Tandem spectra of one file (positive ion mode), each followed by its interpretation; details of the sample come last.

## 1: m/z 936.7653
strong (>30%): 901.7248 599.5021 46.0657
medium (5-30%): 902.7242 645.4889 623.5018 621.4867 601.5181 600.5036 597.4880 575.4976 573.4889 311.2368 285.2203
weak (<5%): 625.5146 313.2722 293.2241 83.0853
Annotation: Losses from the precursor: H2O + NH3 to 901.7248. Low-mass fragments fit 46.0657 C2H8N+.

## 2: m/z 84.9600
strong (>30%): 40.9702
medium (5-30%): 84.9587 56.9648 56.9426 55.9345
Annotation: Reads as inorganic or metal-containing ion. Estimated probability 0.80.

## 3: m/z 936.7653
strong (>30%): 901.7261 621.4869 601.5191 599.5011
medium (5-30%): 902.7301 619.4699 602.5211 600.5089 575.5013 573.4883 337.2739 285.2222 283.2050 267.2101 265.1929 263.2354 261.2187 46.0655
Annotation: Losses from the precursor: H2O + NH3 to 901.7261. Low-mass fragments fit 46.0655 C2H8N+.

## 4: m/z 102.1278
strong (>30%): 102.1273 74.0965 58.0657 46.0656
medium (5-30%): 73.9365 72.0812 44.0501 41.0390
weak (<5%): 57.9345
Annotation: Likely Triethylamine, CCN(CC)CC (C6H15N, [M+H]+). Likely class: Organonitrogen compounds. Estimated probability 0.80.
Candidates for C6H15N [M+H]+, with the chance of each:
  Triethylamine, CCN(CC)CC: 0.80
  other: 0.20

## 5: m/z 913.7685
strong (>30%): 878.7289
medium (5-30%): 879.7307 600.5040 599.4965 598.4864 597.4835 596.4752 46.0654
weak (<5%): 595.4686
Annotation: Best ion formula, uncertain: C57H102NO7+. The selected precursor is its M+1 isotope peak.

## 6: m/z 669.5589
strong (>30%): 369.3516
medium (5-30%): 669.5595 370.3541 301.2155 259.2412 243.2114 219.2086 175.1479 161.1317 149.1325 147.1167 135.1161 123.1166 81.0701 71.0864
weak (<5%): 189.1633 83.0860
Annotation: Candidate ion formulas, none certain: C47H73O2+ (score 0.08, explains 84%). Low-mass fragments fit 161.1317 C12H17+, 149.1325 C11H17+, 147.1167 C11H15+, 135.1161 C10H15+, 81.0701 C6H9+.

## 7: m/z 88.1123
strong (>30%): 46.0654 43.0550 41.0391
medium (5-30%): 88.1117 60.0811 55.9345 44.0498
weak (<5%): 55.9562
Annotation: C5H14N+; most likely C5H13N as [M+H]+. No structure assigned. Likely class: Organonitrogen compounds. Estimated probability 0.89.
Candidates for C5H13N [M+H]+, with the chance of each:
  N-ethylpropan-1-amine, CCCNCC: 0.16
  N,N-dimethylpropan-1-amine, CCCN(C)C: 0.08
  N-ethylpropan-2-amine, CCNC(C)C: 0.04
  methanidyl-methyl-propan-2-ylazanium, [CH2-][NH+](C)C(C)C: 0.03
  other: 0.69

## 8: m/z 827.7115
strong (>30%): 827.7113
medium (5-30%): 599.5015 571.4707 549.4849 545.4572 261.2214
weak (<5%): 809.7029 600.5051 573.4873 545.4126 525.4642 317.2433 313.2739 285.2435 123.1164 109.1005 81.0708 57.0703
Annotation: Low-mass fragments fit 123.1164 C9H15+, 109.1005 C8H13+, 57.0703 C4H9+.

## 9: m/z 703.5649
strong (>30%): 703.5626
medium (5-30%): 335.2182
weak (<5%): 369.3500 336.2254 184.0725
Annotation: Best ion formula, uncertain: C45H76NaO4+. Estimated probability 0.64.

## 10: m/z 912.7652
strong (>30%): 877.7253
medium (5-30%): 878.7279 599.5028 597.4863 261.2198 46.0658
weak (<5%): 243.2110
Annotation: Best ion formula, uncertain: C57H102NO7+. Likely class: Glycerolipids. Estimated probability 0.78.

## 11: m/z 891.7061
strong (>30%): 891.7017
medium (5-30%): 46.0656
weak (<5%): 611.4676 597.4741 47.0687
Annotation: The ion is C55H96NaO7+. This ion alone may not settle the call.

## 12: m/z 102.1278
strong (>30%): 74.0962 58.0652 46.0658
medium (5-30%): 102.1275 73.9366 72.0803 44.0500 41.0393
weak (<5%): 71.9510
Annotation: Likely Triethylamine, CCN(CC)CC (C6H15N, [M+H]+). Likely class: Organonitrogen compounds. Estimated probability 0.80.
Candidates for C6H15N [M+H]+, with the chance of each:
  Triethylamine, CCN(CC)CC: 0.80
  other: 0.20

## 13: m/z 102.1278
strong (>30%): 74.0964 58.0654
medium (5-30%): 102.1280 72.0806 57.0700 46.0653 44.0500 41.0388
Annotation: Likely Triethylamine, CCN(CC)CC (C6H15N, [M+H]+). Likely class: Organonitrogen compounds. Estimated probability 0.80.
Candidates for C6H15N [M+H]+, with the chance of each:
  Triethylamine, CCN(CC)CC: 0.80
  other: 0.20

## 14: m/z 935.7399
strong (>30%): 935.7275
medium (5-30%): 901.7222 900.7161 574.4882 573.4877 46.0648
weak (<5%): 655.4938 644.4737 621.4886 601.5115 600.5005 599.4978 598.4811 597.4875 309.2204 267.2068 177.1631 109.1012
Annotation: Low-mass fragments fit 109.1012 C8H13+, 46.0648 C2H8N+.

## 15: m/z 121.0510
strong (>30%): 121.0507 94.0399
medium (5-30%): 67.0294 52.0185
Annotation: Likely Purine, c1ncc2nc[nH]c2n1 (C5H4N4, [M+H]+). Estimated probability 0.86.
Candidates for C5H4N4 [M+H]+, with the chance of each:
  Purine, c1ncc2nc[nH]c2n1: 0.86
  other: 0.14

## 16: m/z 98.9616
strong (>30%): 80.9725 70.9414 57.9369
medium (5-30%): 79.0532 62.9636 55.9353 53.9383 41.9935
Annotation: Reads as inorganic or metal-containing ion. Estimated probability 0.80.

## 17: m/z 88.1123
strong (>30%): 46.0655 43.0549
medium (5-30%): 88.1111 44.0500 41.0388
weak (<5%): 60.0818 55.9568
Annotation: C5H14N+; most likely C5H13N as [M+H]+. No structure assigned. Likely class: Organonitrogen compounds. Estimated probability 0.89.
Candidates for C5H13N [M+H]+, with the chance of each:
  N-ethylpropan-1-amine, CCCNCC: 0.16
  N,N-dimethylpropan-1-amine, CCCN(C)C: 0.08
  N-ethylpropan-2-amine, CCNC(C)C: 0.04
  methanidyl-methyl-propan-2-ylazanium, [CH2-][NH+](C)C(C)C: 0.03
  other: 0.69

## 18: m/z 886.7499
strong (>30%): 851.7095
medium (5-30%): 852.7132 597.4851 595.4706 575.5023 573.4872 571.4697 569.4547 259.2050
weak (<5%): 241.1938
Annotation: Best ion formula, uncertain: C55H100NO7+.

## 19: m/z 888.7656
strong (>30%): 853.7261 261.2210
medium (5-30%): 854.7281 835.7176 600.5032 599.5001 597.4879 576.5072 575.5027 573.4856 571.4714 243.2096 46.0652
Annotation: C55H102NO7+; most likely C55H98O7 as [M+NH4]+. No structure assigned. Likely class: Glycerolipids. Estimated probability 0.94.

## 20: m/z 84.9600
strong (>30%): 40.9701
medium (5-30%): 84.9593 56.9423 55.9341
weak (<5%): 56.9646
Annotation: Reads as inorganic or metal-containing ion. Estimated probability 0.80.

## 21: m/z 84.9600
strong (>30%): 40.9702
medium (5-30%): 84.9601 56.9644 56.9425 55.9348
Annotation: Reads as inorganic or metal-containing ion. Estimated probability 0.80.

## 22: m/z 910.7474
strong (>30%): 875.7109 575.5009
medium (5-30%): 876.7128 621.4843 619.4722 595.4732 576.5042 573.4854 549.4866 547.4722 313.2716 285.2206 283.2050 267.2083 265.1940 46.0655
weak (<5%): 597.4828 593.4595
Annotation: Losses from the precursor: H2O + NH3 to 875.7109. Low-mass fragments fit 46.0655 C2H8N+.

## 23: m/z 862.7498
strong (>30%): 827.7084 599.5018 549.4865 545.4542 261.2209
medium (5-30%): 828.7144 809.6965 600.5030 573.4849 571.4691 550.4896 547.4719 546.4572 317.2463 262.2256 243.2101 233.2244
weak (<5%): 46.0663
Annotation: C53H100NO7+; most likely C53H96O7 as [M+NH4]+. No structure assigned. Likely class: Glycerolipids. Estimated probability 0.93.

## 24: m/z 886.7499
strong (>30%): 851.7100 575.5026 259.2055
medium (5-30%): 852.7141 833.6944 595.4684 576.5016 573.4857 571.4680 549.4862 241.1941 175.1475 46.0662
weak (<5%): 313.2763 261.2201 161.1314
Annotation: Best ion formula, uncertain: C55H100NO7+.

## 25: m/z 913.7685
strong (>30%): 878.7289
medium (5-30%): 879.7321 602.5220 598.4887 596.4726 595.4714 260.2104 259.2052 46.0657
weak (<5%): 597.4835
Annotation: Losses from the precursor: H2O + NH3 to 878.7289. Low-mass fragments fit 46.0657 C2H8N+.

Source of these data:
Source: Homo sapiens
MS platform: 6545 Q-TOF LC/MS
Sample metadata: dose: 40 uL injection
Study: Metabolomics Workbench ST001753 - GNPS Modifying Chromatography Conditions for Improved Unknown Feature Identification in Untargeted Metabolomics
Keywords: GNPS
